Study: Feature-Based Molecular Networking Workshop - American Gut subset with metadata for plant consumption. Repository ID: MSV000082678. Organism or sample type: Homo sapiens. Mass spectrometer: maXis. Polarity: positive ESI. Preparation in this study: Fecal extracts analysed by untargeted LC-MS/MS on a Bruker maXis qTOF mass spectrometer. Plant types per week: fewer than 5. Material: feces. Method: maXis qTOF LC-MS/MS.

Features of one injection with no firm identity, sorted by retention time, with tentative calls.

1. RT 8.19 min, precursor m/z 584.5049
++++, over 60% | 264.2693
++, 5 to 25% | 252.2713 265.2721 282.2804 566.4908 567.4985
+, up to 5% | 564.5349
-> Formula candidates: C38H66NO3+ 0.95. Top candidate: [M+H]+ of C38H65NO3. Assuming C38H66NO3+: assigned ions: 282.2804 C18H36NO+, 264.2693 C18H34N+, 252.2713 C17H34N+.

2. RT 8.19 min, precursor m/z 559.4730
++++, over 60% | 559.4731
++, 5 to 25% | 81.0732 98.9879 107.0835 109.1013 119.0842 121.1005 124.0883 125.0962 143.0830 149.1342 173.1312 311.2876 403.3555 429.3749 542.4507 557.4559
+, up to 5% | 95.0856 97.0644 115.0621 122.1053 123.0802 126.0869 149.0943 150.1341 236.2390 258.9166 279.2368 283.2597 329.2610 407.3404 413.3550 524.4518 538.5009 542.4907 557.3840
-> Tentative composition C36H63O4+.

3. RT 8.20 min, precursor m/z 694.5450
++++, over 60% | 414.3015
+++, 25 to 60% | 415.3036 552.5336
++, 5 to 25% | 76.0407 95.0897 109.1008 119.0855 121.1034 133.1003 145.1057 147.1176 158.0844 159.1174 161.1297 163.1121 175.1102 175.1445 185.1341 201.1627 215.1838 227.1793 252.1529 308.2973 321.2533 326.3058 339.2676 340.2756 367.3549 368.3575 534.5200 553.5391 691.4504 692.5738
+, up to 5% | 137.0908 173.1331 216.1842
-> Low-mass fragments fit 159.1174 C12H15+, 147.1176 C11H15+, 119.0855 C9H11+, 76.0407 C2H6NO2+.

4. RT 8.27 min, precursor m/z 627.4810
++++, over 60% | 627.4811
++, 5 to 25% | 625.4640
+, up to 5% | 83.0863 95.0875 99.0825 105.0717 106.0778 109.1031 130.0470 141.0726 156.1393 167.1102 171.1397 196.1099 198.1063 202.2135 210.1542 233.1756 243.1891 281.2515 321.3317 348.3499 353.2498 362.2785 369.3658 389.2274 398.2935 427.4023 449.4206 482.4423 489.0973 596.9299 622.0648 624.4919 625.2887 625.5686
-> Low-mass fragments fit 171.1397 C10H19O2+, 156.1393 C9H18NO+, 83.0863 C6H11+.

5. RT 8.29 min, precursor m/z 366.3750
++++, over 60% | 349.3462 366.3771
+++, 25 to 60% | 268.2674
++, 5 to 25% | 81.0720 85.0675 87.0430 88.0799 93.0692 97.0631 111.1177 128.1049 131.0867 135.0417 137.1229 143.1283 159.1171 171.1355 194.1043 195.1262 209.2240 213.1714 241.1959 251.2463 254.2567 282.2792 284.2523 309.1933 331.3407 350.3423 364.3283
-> Tentative composition C24H48NO+. A better scan would help confirm this.

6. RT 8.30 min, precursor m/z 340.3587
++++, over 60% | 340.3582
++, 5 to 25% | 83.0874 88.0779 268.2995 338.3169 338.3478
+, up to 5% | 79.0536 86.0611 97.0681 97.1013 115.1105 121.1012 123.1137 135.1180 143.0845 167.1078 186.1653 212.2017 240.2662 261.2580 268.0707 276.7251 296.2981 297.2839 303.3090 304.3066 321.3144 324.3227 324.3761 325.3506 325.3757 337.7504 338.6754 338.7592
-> Low-mass fragments fit 135.1180 C10H15+, 121.1012 C9H13+, 97.1013 C7H13+, 86.0611 C4H8NO+.

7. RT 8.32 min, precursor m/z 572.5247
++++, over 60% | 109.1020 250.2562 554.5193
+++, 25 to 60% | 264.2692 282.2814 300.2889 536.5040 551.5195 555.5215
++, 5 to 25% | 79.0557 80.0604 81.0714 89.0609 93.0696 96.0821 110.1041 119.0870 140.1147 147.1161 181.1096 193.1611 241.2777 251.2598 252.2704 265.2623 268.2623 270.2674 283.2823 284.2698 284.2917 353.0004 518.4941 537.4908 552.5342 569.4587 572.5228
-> Ion formula C34H70NO5+; adduct and structure open.

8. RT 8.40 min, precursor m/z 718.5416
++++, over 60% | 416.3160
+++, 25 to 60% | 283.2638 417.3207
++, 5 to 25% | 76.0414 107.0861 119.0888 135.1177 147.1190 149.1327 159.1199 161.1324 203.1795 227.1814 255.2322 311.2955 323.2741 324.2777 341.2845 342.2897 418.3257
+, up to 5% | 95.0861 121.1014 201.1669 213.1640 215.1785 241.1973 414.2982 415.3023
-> Tentatively CCC=CCC=CCC=CCC=CCC=CCCCC(=O)OC1CCC2(C)C(CCC3C2CCC2(C)C(C(C)CCC(=O)NCC(=O)O)CCC32)C1 or a related isomer (C46H71NO5, [M+H]+).
Chance of each structure for C46H71NO5 [M+H]+: CCC=CCC=CCC=CCC=CCC=CCCCC(=O)OC1CCC2(C)C(CCC3C2CCC2(C)C(C(C)CCC(=O)NCC(=O)O)CCC32)C1: 68% | not listed: 32%
Annotated peaks: 416.3160: C26H42NO3+ | 415.3023: C30H39O+ | 341.2845: C24H37O+ | 323.2741: C24H35+ | 311.2955: C20H39O2+ | 283.2638: C18H35O2+ | 255.2322: C16H31O2+ | 241.1973: C18H25+ | 227.1814: C17H23+ | 213.1640: C16H21+ | 203.1795: C15H23+ | 161.1324: C12H17+ | 149.1327: C11H17+ | 135.1177: C10H15+ | 121.1014: C9H13+ | 107.0861: C8H11+ | 95.0861: C7H11+

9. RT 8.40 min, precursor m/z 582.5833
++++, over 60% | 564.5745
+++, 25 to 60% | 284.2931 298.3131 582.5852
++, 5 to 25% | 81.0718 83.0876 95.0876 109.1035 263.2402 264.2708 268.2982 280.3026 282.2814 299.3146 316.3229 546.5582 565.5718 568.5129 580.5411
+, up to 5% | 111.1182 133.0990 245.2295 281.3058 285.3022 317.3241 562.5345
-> Ion C37H76NO3+, likely [M+H]+ of C37H75NO3; structure open. Class: Sphingolipids.
Annotated peaks: 582.5852: C37H76NO3+ precursor | 564.5745: C37H74NO2+ | 316.3229: C19H42NO2+ | 298.3131: C19H40NO+ | 282.2814: C18H36NO+ | 280.3026: C19H38N+ | 264.2708: C18H34N+ | 111.1182: C8H15+

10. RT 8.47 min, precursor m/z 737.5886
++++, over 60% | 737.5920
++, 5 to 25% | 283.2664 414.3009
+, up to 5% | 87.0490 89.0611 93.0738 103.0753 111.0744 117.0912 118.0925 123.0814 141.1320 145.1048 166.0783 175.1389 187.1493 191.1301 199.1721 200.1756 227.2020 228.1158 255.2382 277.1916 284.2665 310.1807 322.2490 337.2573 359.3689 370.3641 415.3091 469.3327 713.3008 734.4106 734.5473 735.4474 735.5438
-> Low-mass fragments fit 123.0814 C8H11O+, 89.0611 C4H9O2+. Possible markers: 89.0611 (polyethylene glycol unit).

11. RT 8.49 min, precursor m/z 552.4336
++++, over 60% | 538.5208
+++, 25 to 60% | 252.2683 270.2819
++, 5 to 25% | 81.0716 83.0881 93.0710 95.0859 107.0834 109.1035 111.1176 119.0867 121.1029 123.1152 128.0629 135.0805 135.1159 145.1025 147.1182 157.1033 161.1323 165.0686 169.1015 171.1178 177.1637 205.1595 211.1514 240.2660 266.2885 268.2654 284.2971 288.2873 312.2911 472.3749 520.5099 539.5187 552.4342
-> Low-mass fragments fit 171.1178 C13H15+, 169.1015 C13H13+, 147.1182 C11H15+, 145.1025 C11H13+, 119.0867 C9H11+, 111.1176 C8H15+, 95.0859 C7H11+, 93.0710 C7H9+.

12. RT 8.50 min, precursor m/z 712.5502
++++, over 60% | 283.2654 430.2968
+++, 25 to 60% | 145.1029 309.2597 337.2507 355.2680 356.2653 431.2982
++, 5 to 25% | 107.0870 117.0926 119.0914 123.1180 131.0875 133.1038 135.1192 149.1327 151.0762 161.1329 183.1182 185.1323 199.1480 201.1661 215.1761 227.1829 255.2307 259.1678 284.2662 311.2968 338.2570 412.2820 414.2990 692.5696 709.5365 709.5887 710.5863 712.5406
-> Low-mass fragments fit 161.1329 C12H17+, 149.1327 C11H17+, 145.1029 C11H13+, 123.1180 C9H15+, 117.0926 C6H13O2+, 107.0870 C8H11+.

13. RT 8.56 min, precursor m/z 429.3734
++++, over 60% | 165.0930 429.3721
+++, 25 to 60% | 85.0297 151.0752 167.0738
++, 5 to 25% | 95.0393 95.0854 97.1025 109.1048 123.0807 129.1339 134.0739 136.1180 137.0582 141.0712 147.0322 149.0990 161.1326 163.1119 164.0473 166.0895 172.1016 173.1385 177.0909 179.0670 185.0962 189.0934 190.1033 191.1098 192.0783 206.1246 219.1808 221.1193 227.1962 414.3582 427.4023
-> Low-mass fragments fit 161.1326 C12H17+, 141.0712 C11H9+, 97.1025 C7H13+, 95.0854 C7H11+, 85.0297 C4H5O2+.

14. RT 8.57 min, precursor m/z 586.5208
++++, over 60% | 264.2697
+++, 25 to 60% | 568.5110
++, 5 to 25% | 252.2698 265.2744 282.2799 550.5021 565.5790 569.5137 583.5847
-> Losses from the precursor: H2O to 568.5110. Formula candidates: C38H68NO3+ 0.94. Top candidate: [M+H]+ of C38H67NO3. Assuming C38H68NO3+: fragment formulas: 568.5110 C38H66NO2+, 550.5021 C38H64NO+, 282.2799 C18H36NO+, 264.2697 C18H34N+, 252.2698 C17H34N+.

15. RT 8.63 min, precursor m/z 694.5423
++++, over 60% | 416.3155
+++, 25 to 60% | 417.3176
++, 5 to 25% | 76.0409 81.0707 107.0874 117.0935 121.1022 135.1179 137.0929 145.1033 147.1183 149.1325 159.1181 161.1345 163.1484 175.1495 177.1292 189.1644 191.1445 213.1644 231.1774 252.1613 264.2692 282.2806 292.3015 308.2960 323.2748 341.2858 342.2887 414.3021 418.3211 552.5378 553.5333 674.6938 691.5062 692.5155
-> Ion C44H72NO5+, likely [M+H]+ of C44H71NO5; structure open.

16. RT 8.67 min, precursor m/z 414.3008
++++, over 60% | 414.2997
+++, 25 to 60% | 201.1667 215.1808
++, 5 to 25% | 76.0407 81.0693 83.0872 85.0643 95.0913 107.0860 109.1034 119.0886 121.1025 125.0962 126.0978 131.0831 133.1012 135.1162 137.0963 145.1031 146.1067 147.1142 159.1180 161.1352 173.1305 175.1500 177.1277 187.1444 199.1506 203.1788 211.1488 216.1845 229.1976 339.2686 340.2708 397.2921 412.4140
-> Losses from the precursor: C2H5NO2 to 339.2686. Low-mass fragments fit 159.1180 C12H15+, 133.1012 C10H13+, 121.1025 C9H13+, 107.0860 C8H11+, 76.0407 C2H6NO2+.
